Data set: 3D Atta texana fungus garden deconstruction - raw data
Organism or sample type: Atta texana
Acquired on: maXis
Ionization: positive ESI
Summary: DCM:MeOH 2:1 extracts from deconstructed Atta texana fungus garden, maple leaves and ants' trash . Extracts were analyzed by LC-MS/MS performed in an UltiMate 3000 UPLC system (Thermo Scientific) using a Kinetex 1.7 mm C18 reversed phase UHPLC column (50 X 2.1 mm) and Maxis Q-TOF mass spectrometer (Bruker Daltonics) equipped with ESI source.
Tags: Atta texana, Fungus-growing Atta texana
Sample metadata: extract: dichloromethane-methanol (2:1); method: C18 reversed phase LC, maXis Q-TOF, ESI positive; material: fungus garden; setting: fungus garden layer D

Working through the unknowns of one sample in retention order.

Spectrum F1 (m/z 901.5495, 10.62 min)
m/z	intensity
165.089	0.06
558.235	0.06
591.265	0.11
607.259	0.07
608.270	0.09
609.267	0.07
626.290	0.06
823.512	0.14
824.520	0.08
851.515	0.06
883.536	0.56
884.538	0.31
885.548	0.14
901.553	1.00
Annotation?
Ion formula probably C47H81O16+.
Peak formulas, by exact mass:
- 901.553: C47H81O16+ precursor
- 883.536: C47H79O15+
- 851.515: C46H75O14+
- 608.270: C27H44O15+•
- 607.259: C27H43O15+
- 591.265: C27H43O14+
Possible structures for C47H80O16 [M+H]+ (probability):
- 0.38 Cytovaricin, CCC(O)CC1OC2(CCC1C)CC1OC(=O)C=CC(C)(O)C(O)C(C)C(O)C(OC3CC(OC)C(O)C(C)O3)C(O)C(C)(O)CCCC=CC3CC(C)COC3(O)CC(O2)C1C
- 0.62 not listed

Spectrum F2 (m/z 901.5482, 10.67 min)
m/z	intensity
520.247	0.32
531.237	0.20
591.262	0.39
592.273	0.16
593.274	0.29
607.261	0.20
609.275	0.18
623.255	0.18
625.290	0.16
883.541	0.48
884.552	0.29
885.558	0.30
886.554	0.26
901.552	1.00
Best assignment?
Ion formula probably C55H73N4O7+. A better scan would help confirm this.
Peak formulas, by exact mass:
- 901.552: C55H73N4O7+ precursor
- 883.541: C55H71N4O6+
- 625.290: C37H41N2O7+
- 593.274: C35H37N4O5+
- 591.262: C35H35N4O5+
- 520.247: C34H34NO4+

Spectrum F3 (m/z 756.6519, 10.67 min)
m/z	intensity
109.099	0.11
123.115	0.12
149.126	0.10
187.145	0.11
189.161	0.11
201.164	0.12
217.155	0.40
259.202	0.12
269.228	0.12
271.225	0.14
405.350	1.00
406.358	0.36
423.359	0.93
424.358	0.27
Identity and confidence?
Ion formula probably C48H86NO5+. A better scan would help confirm this.

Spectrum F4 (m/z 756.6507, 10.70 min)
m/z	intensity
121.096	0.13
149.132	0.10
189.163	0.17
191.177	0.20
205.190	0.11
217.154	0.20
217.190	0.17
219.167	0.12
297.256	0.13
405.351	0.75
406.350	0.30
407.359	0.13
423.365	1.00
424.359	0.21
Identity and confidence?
Ion formula probably C48H86NO5+. A better scan would help confirm this.

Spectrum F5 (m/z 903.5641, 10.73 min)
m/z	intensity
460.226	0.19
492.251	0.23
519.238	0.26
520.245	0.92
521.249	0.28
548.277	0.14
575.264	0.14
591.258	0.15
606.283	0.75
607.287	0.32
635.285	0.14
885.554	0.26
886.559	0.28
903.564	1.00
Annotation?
Ion formula probably C55H75N4O7+. A better scan would help confirm this.
Peak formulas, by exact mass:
- 903.564: C55H75N4O7+ precursor
- 886.559: C55H74N4O6+•
- 885.554: C55H73N4O6+
- 635.285: C37H39N4O6+
- 606.283: C38H40NO6+
- 591.258: C35H35N4O5+
- 575.264: C35H35N4O4+
- 460.226: C32H30NO2+

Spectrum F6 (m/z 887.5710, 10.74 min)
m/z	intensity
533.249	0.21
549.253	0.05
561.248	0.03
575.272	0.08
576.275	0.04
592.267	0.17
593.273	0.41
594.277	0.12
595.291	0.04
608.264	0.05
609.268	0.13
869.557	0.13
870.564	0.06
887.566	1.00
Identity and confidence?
Ion formula probably C55H75N4O6+. A better scan would help confirm this.
Peak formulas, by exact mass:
- 887.566: C55H75N4O6+ precursor
- 869.557: C55H73N4O5+
- 609.268: C35H37N4O6+
- 608.264: C35H36N4O6+•
- 595.291: C35H39N4O5+
- 593.273: C35H37N4O5+
- 592.267: C37H38NO6+
- 561.248: C34H33N4O4+
- 549.253: C35H35NO5+•
- 533.249: C30H35N3O6+•
Possible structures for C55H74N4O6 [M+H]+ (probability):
- 0.12 Bacteriochlorophyll B, CC=C1c2cc3[nH]c4c(c3C)C(=O)C(C(=O)OC)c4c3nc(cc4[nH]c(cc(n2)C1C)c(C(C)=O)c4C)C(C)C3CCC(=O)OCC=C(C)CCCC(C)CCCC(C)CCCC(C)C
- 0.03 C=Cc1c(=CO)c2cc3nc(c4c5nc(cc6[nH]c(cc1[nH]2)c(C)c6CC)=C(C)C5=C(O)C4C(=O)OC)C(CCC(=O)OCC=C(C)CCCC(C)CCCC(C)CCCC(C)C)C3C
- 0.03 C=Cc1c2[nH]c(c1C)C=C1NC(=C3c4[nH]c(c(C)c4C(=O)C3C(=O)OC)C=c3[nH]c(c(C=O)c3CC)=C2)C(CCC(=O)OCC=C(C)CCCC(C)CCCC(C)CCCC(C)C)C1C
- 0.82 not listed

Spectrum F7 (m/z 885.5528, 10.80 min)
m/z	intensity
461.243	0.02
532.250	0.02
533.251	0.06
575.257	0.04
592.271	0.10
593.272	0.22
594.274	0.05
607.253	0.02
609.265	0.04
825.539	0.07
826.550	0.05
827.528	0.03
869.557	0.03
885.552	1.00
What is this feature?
Ion formula probably C55H73N4O6+.

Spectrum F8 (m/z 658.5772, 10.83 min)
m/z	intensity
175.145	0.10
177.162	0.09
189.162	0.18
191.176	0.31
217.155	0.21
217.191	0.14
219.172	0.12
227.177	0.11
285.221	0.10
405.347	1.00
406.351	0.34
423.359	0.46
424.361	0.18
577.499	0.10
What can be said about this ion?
Ion formula probably C42H76NO4+. A better scan would help confirm this. Much of the strong signal is not assigned to this ion.

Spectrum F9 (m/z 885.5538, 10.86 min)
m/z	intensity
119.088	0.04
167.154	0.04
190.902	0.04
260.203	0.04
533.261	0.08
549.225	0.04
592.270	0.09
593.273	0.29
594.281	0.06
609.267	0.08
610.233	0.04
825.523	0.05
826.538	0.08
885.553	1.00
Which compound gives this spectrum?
Ion formula probably C55H73N4O6+. Likely class: Tetrapyrroles and derivatives. A better scan would help confirm this.
Peak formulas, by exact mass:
- 885.553: C55H73N4O6+ precursor
- 825.523: C54H69N2O5+
- 594.281: C35H38N4O5+•
- 593.273: C35H37N4O5+
- 592.270: C37H38NO6+
- 549.225: C35H33O6+
- 167.154: C10H19N2+

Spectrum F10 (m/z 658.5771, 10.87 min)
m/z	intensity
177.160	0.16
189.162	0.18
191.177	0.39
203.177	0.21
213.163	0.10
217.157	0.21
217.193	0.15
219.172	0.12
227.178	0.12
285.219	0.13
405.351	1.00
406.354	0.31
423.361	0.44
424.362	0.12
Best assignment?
Ion formula probably C42H76NO4+. A better scan would help confirm this. Much of the strong signal is not assigned to this ion.

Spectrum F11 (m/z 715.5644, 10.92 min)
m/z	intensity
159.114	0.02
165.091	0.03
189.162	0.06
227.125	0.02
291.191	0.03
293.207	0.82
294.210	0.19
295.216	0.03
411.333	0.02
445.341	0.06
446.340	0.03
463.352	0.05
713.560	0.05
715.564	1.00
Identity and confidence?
Ion formula probably C46H76NaO4+. A better scan would help confirm this.
Peak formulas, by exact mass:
- 293.207: C16H30NaO3+

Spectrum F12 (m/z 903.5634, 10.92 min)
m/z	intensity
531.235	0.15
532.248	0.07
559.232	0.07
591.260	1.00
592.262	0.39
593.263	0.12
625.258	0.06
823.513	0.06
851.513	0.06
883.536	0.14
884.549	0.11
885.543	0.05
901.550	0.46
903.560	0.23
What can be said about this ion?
Ion formula probably C55H75N4O7+. A better scan would help confirm this.

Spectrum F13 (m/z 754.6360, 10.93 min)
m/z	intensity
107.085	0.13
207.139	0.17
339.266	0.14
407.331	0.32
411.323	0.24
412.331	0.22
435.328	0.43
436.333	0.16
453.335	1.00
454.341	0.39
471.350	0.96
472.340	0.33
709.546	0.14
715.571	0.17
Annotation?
Ion formula probably C48H84NO5+. A better scan would help confirm this.

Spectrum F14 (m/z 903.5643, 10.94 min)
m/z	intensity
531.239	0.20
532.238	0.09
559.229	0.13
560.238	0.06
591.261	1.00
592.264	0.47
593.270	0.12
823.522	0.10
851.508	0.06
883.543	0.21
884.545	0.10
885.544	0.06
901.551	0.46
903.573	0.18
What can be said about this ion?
Ion C55H75N4O7+, likely [M+H]+ of C55H74N4O7; structure open. A better scan would help confirm this.
Peak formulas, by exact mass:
- 903.573: C55H75N4O7+ precursor
- 851.508: C54H67N4O5+
- 823.522: C51H71N2O7+
- 591.261: C35H35N4O5+
- 560.238: C31H34N3O7+
- 559.229: C31H33N3O7+•

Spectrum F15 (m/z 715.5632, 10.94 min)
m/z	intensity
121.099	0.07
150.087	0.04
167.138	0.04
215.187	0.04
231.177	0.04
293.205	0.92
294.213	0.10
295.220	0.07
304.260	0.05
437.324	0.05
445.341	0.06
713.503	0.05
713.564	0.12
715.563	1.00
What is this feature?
Ion formula probably C46H76NaO4+. A better scan would help confirm this. Much of the strong signal is not assigned to this ion.

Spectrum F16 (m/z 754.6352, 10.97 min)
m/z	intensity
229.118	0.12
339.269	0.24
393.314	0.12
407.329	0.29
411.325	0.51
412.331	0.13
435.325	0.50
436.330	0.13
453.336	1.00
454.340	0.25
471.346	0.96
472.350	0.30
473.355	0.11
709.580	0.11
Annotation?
Ion C48H84NO5+, likely [M+NH4]+ of C48H80O5; structure open.
Peak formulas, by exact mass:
- 471.346: C30H47O4+
- 453.336: C30H45O3+
- 411.325: C28H43O2+
- 407.329: C29H43O+
- 393.314: C28H41O+
- 339.269: C24H35O+
Possible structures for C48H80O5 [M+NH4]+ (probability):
- 0.23 CCCCCCCCCCCCCCCCCC(=O)OC1CCC2(C)C(CCC3(C)C2C(=O)C=C2C4CC(C)(C(=O)O)CCC4(C)CCC23C)C1(C)C
- 0.77 not listed

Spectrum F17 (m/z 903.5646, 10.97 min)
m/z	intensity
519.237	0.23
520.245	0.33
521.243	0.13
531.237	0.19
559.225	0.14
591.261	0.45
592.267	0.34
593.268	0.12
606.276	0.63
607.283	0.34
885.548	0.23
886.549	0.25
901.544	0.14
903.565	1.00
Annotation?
Ion C55H75N4O7+, likely [M+H]+ of C55H74N4O7; structure open.
Peak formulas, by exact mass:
- 903.565: C55H75N4O7+ precursor
- 885.548: C55H73N4O6+
- 607.283: C37H39N2O6+
- 592.267: C37H38NO6+
- 591.261: C35H35N4O5+
- 521.243: C33H33N2O4+

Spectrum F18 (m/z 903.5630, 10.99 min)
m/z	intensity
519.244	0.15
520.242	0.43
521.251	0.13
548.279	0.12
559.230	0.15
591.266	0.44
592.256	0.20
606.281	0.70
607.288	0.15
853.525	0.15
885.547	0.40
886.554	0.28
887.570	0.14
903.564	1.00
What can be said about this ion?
Ion C55H75N4O7+, likely [M+H]+ of C55H74N4O7; structure open. Likely class: Tetrapyrroles and derivatives.
Peak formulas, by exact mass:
- 903.564: C55H75N4O7+ precursor
- 885.547: C55H73N4O6+
- 853.525: C54H69N4O5+
- 607.288: C36H39N4O5+
- 606.281: C36H38N4O5+•
- 592.256: C36H36N2O6+•
- 559.230: C31H33N3O7+•
- 548.279: C36H38NO4+
- 521.251: C31H37O7+
- 520.242: C29H34N3O6+

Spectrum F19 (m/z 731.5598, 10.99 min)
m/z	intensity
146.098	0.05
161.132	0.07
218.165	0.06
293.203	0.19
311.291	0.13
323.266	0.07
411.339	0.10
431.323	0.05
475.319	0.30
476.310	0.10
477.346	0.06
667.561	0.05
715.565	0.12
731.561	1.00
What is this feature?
By mass alone: 161.132 C12H17+.

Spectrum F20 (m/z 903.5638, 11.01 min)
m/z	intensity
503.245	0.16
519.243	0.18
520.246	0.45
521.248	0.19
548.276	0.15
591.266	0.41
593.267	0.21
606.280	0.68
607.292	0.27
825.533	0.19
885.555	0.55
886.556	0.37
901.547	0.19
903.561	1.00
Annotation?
Ion C55H75N4O7+, likely [M+H]+ of C55H74N4O7; structure open. A better scan would help confirm this.
Peak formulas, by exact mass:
- 903.561: C55H75N4O7+ precursor
- 886.556: C55H74N4O6+•
- 885.555: C55H73N4O6+
- 825.533: C53H69N4O4+
- 607.292: C36H39N4O5+
- 606.280: C36H38N4O5+•
- 548.276: C31H38N3O6+

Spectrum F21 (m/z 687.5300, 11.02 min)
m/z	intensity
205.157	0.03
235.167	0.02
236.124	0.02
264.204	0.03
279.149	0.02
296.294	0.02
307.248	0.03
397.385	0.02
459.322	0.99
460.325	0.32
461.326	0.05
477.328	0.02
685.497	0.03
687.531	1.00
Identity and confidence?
Ion C44H72NaO4+, likely [M+Na]+ of C44H72O4; structure open. Another ion of the same compound would help confirm this.
Peak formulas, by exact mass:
- 687.531: C44H72NaO4+ precursor
- 459.322: C30H44NaO2+

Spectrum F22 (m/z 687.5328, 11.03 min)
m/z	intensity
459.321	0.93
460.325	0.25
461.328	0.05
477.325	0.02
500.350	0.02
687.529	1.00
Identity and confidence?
Ion C44H72NaO4+, likely [M+Na]+ of C44H72O4; structure open. Another ion of the same compound would help confirm this.
Peak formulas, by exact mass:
- 687.529: C44H72NaO4+ precursor
- 459.321: C30H44NaO2+

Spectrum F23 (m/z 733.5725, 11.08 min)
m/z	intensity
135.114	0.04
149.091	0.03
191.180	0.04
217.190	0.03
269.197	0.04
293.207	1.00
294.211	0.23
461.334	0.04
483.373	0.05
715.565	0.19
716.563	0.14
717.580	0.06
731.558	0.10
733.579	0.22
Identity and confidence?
Ion formula probably C46H78NaO5+.
Peak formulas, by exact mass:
- 733.579: C46H78NaO5+ precursor
- 715.565: C46H76NaO4+
- 293.207: C16H30NaO3+

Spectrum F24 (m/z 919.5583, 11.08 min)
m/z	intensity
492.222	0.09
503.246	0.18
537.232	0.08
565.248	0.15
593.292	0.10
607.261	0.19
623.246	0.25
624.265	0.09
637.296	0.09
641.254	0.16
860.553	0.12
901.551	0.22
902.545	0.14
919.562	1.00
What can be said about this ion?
Ion C55H75N4O8+, likely [M+H]+ of C55H74N4O8; structure open. A better scan would help confirm this.
Peak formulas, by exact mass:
- 919.562: C55H75N4O8+ precursor
- 901.551: C55H73N4O7+
- 860.553: C54H74N3O6+
- 593.292: C38H41O6+
- 537.232: C28H33N4O7+
- 492.222: C23H32N4O8+•
Possible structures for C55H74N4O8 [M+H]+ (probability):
- 0.22 C=CC1=C(C)C2=NC1=CC1=NC(=C(CC)C1=CO)C=C1N=C(C(C(=O)O)=C1C)C(C(O)(O)C(C)=O)=C1NC(=C2)C(C)C1CCC(=O)OCC=C(C)CCCC(C)CCCC(C)CCCC(C)C
- 0.03 CCc1c(C=O)c2cc3[nH]c(cc4nc(c5c6nc(cc1[nH]2)C(C)=C6C(=O)C5C(=O)OC)C(CCC(=O)OCC=C(C)CCCC(C)CCCC(C)CCCC(C)C)C4C)c(C)c3C(O)CO (in silico)
- 0.75 not listed

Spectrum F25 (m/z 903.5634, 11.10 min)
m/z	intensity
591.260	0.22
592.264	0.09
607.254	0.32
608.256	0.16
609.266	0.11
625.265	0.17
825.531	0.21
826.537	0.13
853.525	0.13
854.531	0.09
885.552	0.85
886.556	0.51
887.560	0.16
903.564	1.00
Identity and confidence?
Ion C55H75N4O7+, likely [M+H]+ of C55H74N4O7; structure open. Likely class: Tetrapyrroles and derivatives.
Peak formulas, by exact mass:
- 903.564: C55H75N4O7+ precursor
- 886.556: C55H74N4O6+•
- 885.552: C55H73N4O6+
- 854.531: C54H70N4O5+•
- 853.525: C54H69N4O5+
- 825.531: C53H69N4O4+
- 625.265: C35H37N4O7+
- 607.254: C35H35N4O6+
- 591.260: C35H35N4O5+
Possible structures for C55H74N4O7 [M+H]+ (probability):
- 0.18 C=Cc1c(C)c2cc3nc(c4c5nc(cc6[nH]c(cc1[nH]2)c(C)c6CC)C(C)=C5C(=O)OC4(O)C(=O)OC)C(CCC(=O)OCC=C(C)CCCC(C)CCCC(C)CCCC(C)C)C3C
- 0.03 C=Cc1c(C)c2cc3nc(c4c5[nH]c(cc6nc(cc1[nH]2)C(CO)=C6CC)c(C)c5C(=O)C4(O)C(=O)OC)C(CCC(=O)OCC=C(C)CCCC(C)CCCC(C)CCCC(C)C)C3C (in silico)
- 0.79 not listed

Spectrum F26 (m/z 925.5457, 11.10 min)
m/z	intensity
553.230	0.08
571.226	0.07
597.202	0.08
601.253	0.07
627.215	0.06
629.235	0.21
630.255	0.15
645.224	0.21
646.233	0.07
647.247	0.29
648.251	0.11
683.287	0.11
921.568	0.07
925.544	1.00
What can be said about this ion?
Ion C55H74N4NaO7+, likely [M+Na]+ of C55H74N4O7; structure open. Likely class: Tetrapyrroles and derivatives. Another ion of the same compound would help confirm this.
Peak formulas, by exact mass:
- 925.544: C55H74N4NaO7+ precursor
- 683.287: C39H40N4NaO6+
- 630.255: C36H37N3NaO6+
- 629.235: C35H34N4NaO6+
- 601.253: C37H38NaO6+
- 597.202: C35H30N2NaO6+
- 571.226: C30H34N3NaO7+•
- 553.230: C31H34N2NaO6+

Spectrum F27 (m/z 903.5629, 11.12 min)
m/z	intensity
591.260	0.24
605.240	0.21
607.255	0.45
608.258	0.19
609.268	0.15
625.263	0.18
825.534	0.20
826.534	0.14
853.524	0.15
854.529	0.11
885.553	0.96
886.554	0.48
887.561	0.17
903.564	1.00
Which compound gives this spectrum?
Ion C55H75N4O7+, likely [M+H]+ of C55H74N4O7; structure open. Likely class: Tetrapyrroles and derivatives.
Peak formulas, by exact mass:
- 903.564: C55H75N4O7+ precursor
- 885.553: C55H73N4O6+
- 854.529: C54H70N4O5+•
- 853.524: C54H69N4O5+
- 826.534: C50H72N3O7+
- 825.534: C53H69N4O4+
- 625.263: C35H37N4O7+
- 609.268: C35H37N4O6+
- 607.255: C35H35N4O6+
- 605.240: C35H33N4O6+
- 591.260: C35H35N4O5+
Possible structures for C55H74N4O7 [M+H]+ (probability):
- 0.18 C=Cc1c(C)c2cc3nc(c4c5nc(cc6[nH]c(cc1[nH]2)c(C)c6CC)C(C)=C5C(=O)OC4(O)C(=O)OC)C(CCC(=O)OCC=C(C)CCCC(C)CCCC(C)CCCC(C)C)C3C
- 0.03 C=Cc1c(C)c2cc3nc(c4c5[nH]c(cc6nc(cc1[nH]2)C(CO)=C6CC)c(C)c5C(=O)C4(O)C(=O)OC)C(CCC(=O)OCC=C(C)CCCC(C)CCCC(C)CCCC(C)C)C3C (in silico)
- 0.79 not listed

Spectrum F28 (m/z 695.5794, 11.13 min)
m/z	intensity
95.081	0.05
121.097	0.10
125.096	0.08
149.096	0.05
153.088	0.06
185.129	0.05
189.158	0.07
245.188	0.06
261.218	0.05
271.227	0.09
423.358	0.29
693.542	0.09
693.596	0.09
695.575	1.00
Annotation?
By mass alone: 149.096 C10H13O+.

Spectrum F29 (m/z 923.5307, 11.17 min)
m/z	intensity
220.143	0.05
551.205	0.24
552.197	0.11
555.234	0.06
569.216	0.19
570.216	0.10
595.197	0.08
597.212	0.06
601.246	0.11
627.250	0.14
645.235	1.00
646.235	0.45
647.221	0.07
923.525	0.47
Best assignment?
Ion formula probably C55H72N4NaO7+. A better scan would help confirm this.
